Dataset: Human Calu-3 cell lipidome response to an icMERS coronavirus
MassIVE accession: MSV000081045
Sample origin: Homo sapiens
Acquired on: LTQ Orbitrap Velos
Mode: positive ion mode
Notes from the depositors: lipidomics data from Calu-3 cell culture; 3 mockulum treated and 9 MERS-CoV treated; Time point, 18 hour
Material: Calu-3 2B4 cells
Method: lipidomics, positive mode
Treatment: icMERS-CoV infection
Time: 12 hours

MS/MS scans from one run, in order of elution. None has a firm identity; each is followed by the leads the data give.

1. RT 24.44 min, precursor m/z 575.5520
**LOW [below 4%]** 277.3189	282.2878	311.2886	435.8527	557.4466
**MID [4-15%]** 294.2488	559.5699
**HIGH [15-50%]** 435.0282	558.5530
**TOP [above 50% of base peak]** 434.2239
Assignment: Tentative composition C37H71N2O2+. A better scan would help confirm this. Some main peaks are unassigned, so the spectrum may be mixed.

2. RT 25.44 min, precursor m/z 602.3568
**LOW [below 4%]** 241.1568 [C15H22NaO+]	320.2271
**MID [4-15%]** 219.1747 [C15H23O+ (*Cc1cc(C(C)(C)C)c(O)c(C(C)(C)C)c1)]
**HIGH [15-50%]** 166.0226 [C4H5N3NaO3+]	384.1900 [C19H27N3NaO4+]
**TOP [above 50% of base peak]** 602.3556 [C34H49N3NaO5+ (precursor)]
Assignment: Likely Cn1c(=O)n(Cc2cc(C(C)(C)C)c(O)c(C(C)(C)C)c2)c(=O)n(Cc2cc(C(C)(C)C)c(O)c(C(C)(C)C)c2)c1=O (C34H49N3O5, [M+Na]+).
Chance of each structure for C34H49N3O5 [M+Na]+: Cn1c(=O)n(Cc2cc(C(C)(C)C)c(O)c(C(C)(C)C)c2)c(=O)n(Cc2cc(C(C)(C)C)c(O)c(C(C)(C)C)c2)c1=O, p=0.77; other, p=0.23

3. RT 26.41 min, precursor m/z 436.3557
**LOW [below 4%]** 98.9838 [H4O4P+]	154.1227 [C9H16NO+]	155.1259	155.8979	171.1492	172.1541	195.7898	197.1969	245.9509	415.8167	419.3972
**MID [4-15%]** 124.9999 [C2H6O4P+]	184.0735 [C5H15NO4P+]
**TOP [above 50% of base peak]** 436.3546 [C23H51NO4P+ (precursor)]
Assignment: Likely formula C23H50NO4P ([M+H]+, ion C23H51NO4P+).
Chance of each structure: 2-[hydroxy(octadecoxy)phosphoryl]oxyethyl-trimethylazanium, CCCCCCCCCCCCCCCCCCOP(=O)([O-])OCC[N+](C)(C)C as [M+H]+, p=0.48; CCCCCCCCCCCCCCCCC(C)OP(=O)(O)OCC[N+](C)(C)C as [M+H]+, p=0.05; other, p=0.47

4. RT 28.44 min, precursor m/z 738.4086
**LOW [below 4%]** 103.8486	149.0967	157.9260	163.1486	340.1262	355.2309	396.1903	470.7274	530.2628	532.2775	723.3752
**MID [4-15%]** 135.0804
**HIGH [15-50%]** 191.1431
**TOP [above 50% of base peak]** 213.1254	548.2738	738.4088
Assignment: Tentative formulas, best first: C42H57N3NaO7+, score 0.13.

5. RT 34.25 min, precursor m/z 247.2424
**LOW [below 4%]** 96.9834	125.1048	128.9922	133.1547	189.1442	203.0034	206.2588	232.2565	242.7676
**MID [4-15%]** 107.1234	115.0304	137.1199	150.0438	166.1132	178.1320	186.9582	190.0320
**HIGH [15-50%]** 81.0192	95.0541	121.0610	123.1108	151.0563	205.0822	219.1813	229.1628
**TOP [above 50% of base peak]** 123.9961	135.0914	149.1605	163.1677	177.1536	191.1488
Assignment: Ion formula C18H31+; adduct and structure open. A better scan would help confirm this. Some main peaks are unassigned, so the spectrum may be mixed.

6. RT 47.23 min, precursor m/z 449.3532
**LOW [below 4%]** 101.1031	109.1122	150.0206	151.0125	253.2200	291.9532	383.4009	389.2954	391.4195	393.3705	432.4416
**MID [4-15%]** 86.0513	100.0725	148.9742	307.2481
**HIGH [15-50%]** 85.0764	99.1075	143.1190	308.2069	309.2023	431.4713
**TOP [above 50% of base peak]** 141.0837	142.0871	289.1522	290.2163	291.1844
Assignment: Small ions: 142.0871 C7H12NO2+, 85.0764 C4H9N2+.

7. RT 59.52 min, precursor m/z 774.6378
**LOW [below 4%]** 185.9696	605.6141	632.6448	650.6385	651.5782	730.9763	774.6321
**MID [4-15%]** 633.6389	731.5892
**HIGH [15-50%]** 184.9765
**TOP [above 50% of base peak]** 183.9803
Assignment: Tentative composition C44H89NO7P+.

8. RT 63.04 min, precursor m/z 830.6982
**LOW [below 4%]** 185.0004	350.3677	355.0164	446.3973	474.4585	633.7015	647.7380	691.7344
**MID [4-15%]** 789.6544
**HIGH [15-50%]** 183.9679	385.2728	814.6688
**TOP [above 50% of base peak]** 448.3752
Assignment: Tentative composition C48H97NO7P+. A better scan would help confirm this.

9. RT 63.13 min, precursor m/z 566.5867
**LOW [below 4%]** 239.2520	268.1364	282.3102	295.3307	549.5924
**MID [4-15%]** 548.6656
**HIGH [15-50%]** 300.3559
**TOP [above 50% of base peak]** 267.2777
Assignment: Tentative composition C37H76NO2+. Some main peaks are unassigned, so the spectrum may be mixed.

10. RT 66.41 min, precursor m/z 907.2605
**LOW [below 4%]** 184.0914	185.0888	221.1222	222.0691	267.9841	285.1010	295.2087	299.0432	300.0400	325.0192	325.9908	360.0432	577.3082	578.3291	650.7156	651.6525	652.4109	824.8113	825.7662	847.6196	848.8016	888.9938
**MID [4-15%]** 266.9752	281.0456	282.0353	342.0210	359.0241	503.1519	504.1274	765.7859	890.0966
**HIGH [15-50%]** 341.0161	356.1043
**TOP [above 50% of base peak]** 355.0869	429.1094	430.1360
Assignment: Reads as siloxane background ion. A better scan would help confirm this.

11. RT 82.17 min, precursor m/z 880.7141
**LOW [below 4%]** 395.0785	607.5606	662.6268	727.6129	820.6147
**HIGH [15-50%]** 146.9818 [C2H5NaO4P+]	184.0733	675.6636	697.6467	880.7126 [C50H100NNaO7P+ (precursor)]
**TOP [above 50% of base peak]** 821.6392 [C47H91NaO7P+ (C3H9N lost)]
Assignment: Probably PC O-42:1, C50H100NO7P, as [M+Na]+.

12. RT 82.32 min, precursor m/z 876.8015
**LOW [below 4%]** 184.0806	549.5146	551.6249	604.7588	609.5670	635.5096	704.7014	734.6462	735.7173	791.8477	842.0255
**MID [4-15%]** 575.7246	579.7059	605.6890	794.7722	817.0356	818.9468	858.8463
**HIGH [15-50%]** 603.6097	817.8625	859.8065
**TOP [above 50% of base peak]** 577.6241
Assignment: Tentative composition C55H106NO6+.

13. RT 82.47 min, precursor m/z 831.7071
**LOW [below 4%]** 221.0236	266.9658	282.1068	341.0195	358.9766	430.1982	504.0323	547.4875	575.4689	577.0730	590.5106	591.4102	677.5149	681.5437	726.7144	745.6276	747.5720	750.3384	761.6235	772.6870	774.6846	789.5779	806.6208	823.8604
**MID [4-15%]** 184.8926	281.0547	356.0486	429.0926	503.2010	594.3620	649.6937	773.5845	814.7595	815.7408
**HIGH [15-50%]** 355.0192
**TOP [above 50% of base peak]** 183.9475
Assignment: Tentative composition C48H97NO7P+. What was isolated is the M+1 isotope of that ion.

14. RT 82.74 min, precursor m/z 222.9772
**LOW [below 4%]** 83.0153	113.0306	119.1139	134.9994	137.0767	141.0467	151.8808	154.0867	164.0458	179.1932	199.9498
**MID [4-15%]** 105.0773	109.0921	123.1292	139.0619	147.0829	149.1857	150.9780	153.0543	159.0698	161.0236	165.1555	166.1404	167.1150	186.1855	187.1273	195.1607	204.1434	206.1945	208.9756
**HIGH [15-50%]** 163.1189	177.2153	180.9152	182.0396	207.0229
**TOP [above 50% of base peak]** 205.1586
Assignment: Reads as inorganic or metal-containing ion. A better scan would help confirm this.
